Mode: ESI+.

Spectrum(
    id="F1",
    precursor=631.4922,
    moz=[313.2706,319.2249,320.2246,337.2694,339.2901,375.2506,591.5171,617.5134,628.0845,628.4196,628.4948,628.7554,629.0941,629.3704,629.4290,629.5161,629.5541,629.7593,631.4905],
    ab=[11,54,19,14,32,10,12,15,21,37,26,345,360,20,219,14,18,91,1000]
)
Best ion formula, uncertain: C37H68NaO6+. Eluted at 11.2 min.

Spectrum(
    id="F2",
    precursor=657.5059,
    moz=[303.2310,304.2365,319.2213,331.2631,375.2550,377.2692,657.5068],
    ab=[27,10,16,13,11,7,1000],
    assignment=["C20H31O2+","","","C22H35O2+","","C23H37O4+","C39H70NaO6+ precursor"]
)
Best ion formula, uncertain: C39H70NaO6+. Eluted at 11.2 min.

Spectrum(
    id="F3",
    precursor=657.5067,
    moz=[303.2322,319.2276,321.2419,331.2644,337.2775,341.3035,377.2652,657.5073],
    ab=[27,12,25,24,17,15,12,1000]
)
Best ion formula, uncertain: C39H70NaO6+. Eluted at 11.2 min.

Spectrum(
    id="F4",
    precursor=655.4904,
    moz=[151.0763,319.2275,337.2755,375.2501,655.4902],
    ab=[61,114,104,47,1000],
    assignment=["C9H11O2+","C20H31O3+","","C21H36NaO4+","C39H68NaO6+ precursor"]
)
Ion C39H68NaO6+, likely [M+Na]+ of C39H68O6; structure open. A better scan would help confirm this. Estimated probability 0.70. Eluted at 10.9 min.

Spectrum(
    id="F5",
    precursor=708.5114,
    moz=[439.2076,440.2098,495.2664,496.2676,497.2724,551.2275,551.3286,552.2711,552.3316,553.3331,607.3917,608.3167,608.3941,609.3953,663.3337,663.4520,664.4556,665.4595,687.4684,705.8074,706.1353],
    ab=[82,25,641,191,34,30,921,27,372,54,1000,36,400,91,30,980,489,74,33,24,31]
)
Precursor loses C2H7N to 663.4520. Tentative formulas, best first: C44H71NO4P+ (50% of fragment height). Eluted at 11.8 min.

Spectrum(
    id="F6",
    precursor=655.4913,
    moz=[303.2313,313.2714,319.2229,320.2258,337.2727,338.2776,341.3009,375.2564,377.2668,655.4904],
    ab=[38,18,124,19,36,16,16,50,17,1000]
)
Ion C39H68NaO6+, likely [M+Na]+ of C39H68O6; structure open. Eluted at 10.9 min.

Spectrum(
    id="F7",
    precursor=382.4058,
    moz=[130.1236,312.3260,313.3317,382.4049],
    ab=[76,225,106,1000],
    assignment=["C7H16NO+","C20H42NO+ (loss of C5H10)","","C25H52NO+ precursor"]
)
Ion C25H52NO+, likely [M+H]+ of C25H51NO; structure open. Class: Fatty Acyls. A better scan would help confirm this. Estimated probability 0.89. Eluted at 10.7 min.
Structure candidates for C25H51NO [M+H]+, most likely first: 0.12 amylamine-C20:0, CCCCCCCCCCCCCCCCCCCC(=O)NCCCCC; 0.05 CCCCCCCCCCCCCCCCCCCC(=O)NCC(C)CC (in silico); 0.83 something else

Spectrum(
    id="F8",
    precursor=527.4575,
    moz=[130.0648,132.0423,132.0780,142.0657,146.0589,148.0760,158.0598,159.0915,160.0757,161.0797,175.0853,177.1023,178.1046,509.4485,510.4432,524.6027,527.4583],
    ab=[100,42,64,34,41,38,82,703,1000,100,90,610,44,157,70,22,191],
    assignment=["C9H8N+","","","","","","C10H8NO+","C10H11N2+","C10H10NO+","","","C10H13N2O+","","","","","C34H59N2O2+ precursor"]
)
Likely N-lignoceroyl-5-hydroxytryptamide, CCCCCCCCCCCCCCCCCCCCCCCC(=O)NCCc1c[nH]c2ccc(O)cc12 or a close isomer (C34H58N2O2, [M+H]+). Class: Indoles and derivatives. Estimated probability 0.79. Eluted at 11.2 min.
Structure candidates for C34H58N2O2 [M+H]+, most likely first: 0.79 N-lignoceroyl-5-hydroxytryptamide, CCCCCCCCCCCCCCCCCCCCCCCC(=O)NCCc1c[nH]c2ccc(O)cc12; 0.21 something else

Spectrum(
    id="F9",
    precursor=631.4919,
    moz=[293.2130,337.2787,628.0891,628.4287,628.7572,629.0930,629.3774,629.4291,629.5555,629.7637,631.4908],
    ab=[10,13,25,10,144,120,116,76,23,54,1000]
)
Ion formula C37H68NaO6+; adduct and structure open. A better scan would help confirm this. Eluted at 11.1 min.

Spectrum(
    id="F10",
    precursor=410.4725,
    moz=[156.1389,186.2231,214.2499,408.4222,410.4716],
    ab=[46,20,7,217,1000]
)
Best ion formula, uncertain: C28H60N+. A better scan would help confirm this. Eluted at 11.0 min.

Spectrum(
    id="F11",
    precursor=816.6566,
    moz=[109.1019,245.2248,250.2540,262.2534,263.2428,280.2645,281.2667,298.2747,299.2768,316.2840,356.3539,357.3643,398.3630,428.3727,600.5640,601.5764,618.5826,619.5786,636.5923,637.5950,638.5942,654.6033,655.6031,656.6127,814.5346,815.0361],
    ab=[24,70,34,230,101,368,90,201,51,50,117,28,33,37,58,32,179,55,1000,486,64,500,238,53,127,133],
    assignment=["","","","C18H32N+","","C18H34NO+","","C18H36NO2+","","C18H38NO3+","","","","","","","C40H76NO3+","","C40H78NO4+","","","C40H80NO5+","C44H79O3+","","",""]
)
A weak lead: HexCer 40:1;O4, C46H89NO10, [M+H]+. Estimated probability 0.67. Eluted at 11.4 min.

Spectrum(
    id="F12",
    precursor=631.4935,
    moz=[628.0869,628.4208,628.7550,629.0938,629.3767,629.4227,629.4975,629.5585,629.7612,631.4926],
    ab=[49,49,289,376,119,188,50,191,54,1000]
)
Ion formula C37H68NaO6+; adduct and structure open. A better scan would help confirm this. Much of the strong signal is not assigned to this ion. Eluted at 11.1 min.

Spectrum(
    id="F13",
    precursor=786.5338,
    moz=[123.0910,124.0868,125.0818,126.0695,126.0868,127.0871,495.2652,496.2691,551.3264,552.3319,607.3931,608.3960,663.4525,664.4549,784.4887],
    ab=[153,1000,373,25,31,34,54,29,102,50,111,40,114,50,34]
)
Low-mass fragments fit 125.0818 C5H9N4+, 124.0868 C6H10N3+. Eluted at 11.9 min.

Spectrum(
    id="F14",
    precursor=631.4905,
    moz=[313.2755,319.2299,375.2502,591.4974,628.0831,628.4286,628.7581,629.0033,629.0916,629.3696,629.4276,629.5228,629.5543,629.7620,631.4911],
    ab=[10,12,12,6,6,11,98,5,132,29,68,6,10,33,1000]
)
Best ion formula, uncertain: C37H68NaO6+. Eluted at 11.2 min.

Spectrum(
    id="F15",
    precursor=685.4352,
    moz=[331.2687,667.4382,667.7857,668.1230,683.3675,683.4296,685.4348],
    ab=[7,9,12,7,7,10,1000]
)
Ion formula C42H63NaO4P+; adduct and structure open. This ion alone may not settle the call. Eluted at 11.8 min.

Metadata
Source given for the study: food metagenome
Acquired on: maXis
Study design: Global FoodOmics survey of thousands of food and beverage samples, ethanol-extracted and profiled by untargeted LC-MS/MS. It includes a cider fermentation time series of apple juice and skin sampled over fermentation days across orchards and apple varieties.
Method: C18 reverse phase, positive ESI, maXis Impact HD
Material: food
Extract: ethanol-water
Title: GFOP - Food - Plate1-26;28
Tags: Food, Global FoodOmics, GFOP, Beverage
